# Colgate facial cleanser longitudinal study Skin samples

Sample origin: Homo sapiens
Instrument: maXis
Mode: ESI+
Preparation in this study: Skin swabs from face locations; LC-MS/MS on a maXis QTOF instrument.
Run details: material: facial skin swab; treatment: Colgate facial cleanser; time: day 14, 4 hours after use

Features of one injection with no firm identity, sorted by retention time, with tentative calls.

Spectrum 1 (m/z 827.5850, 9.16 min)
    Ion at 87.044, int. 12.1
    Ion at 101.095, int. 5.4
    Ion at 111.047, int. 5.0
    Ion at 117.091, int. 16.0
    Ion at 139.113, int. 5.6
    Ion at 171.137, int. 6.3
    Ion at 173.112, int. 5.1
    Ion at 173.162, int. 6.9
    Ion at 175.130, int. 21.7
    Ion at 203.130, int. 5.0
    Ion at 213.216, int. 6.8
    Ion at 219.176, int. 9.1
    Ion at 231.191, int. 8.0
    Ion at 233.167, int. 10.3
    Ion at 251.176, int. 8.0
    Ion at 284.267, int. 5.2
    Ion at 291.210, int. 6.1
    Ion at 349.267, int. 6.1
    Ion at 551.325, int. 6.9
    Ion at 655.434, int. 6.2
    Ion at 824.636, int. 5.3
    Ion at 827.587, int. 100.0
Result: By mass alone: 117.091 C6H13O2+, 87.044 C4H7O2+.

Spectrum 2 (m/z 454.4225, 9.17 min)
    Ion at 95.050, int. 4.6 <C6H7O+>
    Ion at 183.098, int. 3.1
    Ion at 198.184, int. 8.3 <C12H24NO+>
    Ion at 199.180, int. 3.2
    Ion at 203.131, int. 3.3
    Ion at 220.962, int. 3.4
    Ion at 226.215, int. 100.0 <C14H28NO+>
    Ion at 227.216, int. 31.7
    Ion at 244.222, int. 26.1
    Ion at 245.227, int. 8.9
    Ion at 254.243, int. 20.8
    Ion at 255.252, int. 3.1
    Ion at 272.252, int. 9.6
    Ion at 274.260, int. 4.7
    Ion at 299.261, int. 3.5
    Ion at 452.478, int. 15.4
    Ion at 454.427, int. 11.2 <precursor>
Result: Tentative composition C28H56NO3+. A better scan would help confirm this.

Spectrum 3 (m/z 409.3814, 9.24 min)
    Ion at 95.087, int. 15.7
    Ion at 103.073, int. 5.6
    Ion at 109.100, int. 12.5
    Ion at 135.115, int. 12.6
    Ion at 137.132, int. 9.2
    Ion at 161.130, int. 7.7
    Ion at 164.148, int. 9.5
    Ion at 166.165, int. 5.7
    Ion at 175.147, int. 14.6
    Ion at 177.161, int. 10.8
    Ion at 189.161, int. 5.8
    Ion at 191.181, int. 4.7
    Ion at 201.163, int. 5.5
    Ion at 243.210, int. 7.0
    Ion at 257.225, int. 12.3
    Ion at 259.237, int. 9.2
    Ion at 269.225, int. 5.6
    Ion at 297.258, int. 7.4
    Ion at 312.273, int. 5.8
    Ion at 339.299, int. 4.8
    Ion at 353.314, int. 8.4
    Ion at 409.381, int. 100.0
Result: The ion is C30H49+. A better scan would help confirm this.

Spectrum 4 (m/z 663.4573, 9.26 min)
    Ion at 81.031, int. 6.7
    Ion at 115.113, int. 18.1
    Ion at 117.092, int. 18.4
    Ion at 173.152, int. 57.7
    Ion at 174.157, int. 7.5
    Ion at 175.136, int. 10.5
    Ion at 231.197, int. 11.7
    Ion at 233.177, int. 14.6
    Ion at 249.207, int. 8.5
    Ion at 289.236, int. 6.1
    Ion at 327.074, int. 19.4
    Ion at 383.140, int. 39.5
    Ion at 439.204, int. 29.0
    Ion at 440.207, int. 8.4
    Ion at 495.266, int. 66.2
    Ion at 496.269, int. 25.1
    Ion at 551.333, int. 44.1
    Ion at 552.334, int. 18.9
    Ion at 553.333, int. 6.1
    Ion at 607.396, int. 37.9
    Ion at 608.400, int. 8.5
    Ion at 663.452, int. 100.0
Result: Tentative composition C42H64O4P+.

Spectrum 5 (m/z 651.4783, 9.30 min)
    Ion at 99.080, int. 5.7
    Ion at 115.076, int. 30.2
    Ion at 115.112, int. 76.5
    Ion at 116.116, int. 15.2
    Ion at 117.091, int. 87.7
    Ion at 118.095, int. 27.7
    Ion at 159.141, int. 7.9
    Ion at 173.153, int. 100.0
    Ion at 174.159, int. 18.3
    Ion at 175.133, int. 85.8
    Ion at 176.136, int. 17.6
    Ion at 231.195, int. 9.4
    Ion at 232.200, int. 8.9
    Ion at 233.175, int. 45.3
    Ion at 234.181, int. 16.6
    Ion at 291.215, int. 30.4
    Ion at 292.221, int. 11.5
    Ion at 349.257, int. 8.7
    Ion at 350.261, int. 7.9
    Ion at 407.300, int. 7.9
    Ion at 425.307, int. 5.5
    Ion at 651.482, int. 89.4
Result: By mass alone: 174.159 C8H20N3O+, 115.076 C6H11O2+.

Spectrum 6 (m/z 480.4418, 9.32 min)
    Ion at 226.215, int. 100.0 <C14H28NO+>
    Ion at 227.218, int. 20.5
    Ion at 244.225, int. 35.5 <C14H30NO2+>
    Ion at 245.231, int. 6.0
    Ion at 255.251, int. 3.3
    Ion at 480.440, int. 11.1 <precursor>
Result: Tentative composition C30H58NO3+. A better scan would help confirm this.

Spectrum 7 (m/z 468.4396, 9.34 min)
    Ion at 212.206, int. 3.3
    Ion at 226.216, int. 100.0 <C14H28NO+>
    Ion at 227.218, int. 19.8
    Ion at 240.231, int. 19.2 <C15H30NO+>
    Ion at 244.226, int. 48.1 <C14H30NO2+>
    Ion at 245.228, int. 9.1
    Ion at 254.246, int. 3.9
    Ion at 268.266, int. 4.5
    Ion at 468.444, int. 15.4 <precursor>
Result: Tentative composition C29H58NO3+. A better scan would help confirm this.

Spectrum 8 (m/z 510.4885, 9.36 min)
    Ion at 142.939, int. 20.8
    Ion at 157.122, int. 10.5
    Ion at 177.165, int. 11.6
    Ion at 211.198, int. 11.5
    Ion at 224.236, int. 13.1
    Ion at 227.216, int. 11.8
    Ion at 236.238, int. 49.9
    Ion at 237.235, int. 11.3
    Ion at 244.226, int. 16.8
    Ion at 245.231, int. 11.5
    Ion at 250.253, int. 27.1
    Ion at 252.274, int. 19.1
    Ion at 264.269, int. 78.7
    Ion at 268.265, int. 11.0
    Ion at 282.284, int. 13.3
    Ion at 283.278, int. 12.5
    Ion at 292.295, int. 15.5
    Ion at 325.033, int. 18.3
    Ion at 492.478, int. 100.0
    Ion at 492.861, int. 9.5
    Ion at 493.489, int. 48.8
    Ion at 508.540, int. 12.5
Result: Likely the lipid Cer 32:1;O2 (C32H63NO3, [M+H]+).

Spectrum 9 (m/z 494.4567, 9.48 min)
    Ion at 95.085, int. 5.9 <C7H11+>
    Ion at 101.095, int. 6.1 <C6H13O+>
    Ion at 109.027, int. 6.9 <C6H5O2+>
    Ion at 163.145, int. 4.6
    Ion at 181.876, int. 6.1
    Ion at 192.179, int. 5.0
    Ion at 226.216, int. 100.0 <C14H28NO+>
    Ion at 227.222, int. 10.2
    Ion at 228.216, int. 4.4
    Ion at 235.204, int. 5.5 <C16H27O+>
    Ion at 240.230, int. 18.7 <C15H30NO+>
    Ion at 244.227, int. 42.7 <C14H30NO2+>
    Ion at 245.230, int. 5.4
    Ion at 254.248, int. 8.3 <C16H32NO+>
    Ion at 255.258, int. 4.9
    Ion at 258.245, int. 11.3
    Ion at 268.262, int. 5.8 <C17H34NO+>
    Ion at 272.264, int. 5.2
    Ion at 286.278, int. 7.2
    Ion at 327.115, int. 4.3
    Ion at 489.840, int. 5.2
    Ion at 494.451, int. 13.0 <precursor>
Result: Likely formula C31H59NO3 ([M+H]+, ion C31H60NO3+).

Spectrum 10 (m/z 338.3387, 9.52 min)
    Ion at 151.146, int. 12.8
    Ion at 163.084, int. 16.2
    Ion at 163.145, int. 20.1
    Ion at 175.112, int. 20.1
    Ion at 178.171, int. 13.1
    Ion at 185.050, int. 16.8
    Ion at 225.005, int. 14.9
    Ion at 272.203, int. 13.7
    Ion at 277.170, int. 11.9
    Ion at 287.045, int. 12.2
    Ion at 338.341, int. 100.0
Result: Tentative composition C22H44NO+. A better scan would help confirm this.

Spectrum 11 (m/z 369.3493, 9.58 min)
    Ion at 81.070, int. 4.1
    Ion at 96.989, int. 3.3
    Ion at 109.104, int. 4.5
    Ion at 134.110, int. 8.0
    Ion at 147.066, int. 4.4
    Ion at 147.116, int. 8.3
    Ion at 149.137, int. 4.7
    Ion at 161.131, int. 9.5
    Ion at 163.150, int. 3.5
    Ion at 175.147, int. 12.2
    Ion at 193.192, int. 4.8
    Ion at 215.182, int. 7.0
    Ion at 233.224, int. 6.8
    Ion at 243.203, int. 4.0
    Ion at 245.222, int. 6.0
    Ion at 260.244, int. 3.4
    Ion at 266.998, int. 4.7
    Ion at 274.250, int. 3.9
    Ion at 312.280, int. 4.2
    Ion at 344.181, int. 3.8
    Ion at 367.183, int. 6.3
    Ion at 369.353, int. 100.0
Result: The ion is C27H45+. A better scan would help confirm this.

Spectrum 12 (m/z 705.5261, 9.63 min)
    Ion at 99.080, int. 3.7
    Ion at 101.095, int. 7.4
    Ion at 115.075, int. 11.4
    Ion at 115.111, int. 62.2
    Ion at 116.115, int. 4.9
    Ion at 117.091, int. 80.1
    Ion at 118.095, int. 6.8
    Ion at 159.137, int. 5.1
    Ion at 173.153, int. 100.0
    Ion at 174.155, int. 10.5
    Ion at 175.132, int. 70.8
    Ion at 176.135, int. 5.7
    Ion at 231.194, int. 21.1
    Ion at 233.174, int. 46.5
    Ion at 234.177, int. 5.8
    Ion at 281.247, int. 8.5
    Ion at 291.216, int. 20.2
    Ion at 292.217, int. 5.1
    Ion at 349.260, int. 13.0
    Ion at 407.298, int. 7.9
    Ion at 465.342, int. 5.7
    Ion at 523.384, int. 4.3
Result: Ranked ion formulas (unconfirmed): C42H73O8+, score 0.27; C40H74NaO8+, score 0.16.

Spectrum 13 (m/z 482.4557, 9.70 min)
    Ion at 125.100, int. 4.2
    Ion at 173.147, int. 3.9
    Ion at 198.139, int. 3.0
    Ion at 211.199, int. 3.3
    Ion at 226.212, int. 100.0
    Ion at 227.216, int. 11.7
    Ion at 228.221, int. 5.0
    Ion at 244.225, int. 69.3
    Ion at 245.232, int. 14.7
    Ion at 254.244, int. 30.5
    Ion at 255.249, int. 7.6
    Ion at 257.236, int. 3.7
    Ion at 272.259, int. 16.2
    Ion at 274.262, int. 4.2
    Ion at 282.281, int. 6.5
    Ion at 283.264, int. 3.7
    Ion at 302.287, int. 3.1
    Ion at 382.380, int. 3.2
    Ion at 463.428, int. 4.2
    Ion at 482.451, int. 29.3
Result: The ion is C30H60NO3+. A better scan would help confirm this. Much of the strong signal is not assigned to this ion.

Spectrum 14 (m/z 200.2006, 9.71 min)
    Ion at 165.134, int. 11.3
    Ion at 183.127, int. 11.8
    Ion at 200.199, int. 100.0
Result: The ion is C12H26NO+. A better scan would help confirm this.

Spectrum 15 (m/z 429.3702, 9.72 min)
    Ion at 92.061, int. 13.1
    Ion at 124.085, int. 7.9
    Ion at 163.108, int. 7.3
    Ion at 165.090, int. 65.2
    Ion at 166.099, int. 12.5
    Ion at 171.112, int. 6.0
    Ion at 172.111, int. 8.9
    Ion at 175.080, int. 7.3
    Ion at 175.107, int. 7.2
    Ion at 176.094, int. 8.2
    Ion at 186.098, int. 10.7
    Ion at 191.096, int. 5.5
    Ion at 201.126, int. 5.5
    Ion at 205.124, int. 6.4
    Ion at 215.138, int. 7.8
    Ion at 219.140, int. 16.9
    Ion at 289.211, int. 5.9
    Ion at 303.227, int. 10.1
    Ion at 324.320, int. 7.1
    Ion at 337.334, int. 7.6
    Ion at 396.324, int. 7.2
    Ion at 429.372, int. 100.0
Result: The ion is C29H49O2+. A better scan would help confirm this.
